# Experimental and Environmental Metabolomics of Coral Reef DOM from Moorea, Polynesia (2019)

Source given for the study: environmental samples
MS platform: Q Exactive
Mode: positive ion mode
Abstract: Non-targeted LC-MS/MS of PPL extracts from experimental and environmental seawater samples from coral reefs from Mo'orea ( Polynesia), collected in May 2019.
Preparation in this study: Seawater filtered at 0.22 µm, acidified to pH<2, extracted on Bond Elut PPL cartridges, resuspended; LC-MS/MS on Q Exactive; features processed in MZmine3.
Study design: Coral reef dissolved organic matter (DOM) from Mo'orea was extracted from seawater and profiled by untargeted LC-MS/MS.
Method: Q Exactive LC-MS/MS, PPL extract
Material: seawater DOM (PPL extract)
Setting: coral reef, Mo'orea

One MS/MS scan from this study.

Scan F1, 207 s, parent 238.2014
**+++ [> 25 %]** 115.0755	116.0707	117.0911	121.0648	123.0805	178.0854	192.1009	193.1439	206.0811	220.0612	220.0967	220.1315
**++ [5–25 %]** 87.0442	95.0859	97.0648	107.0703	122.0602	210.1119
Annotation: Best ion formula, uncertain: C11H28NO4+. This scan alone may not settle the call.
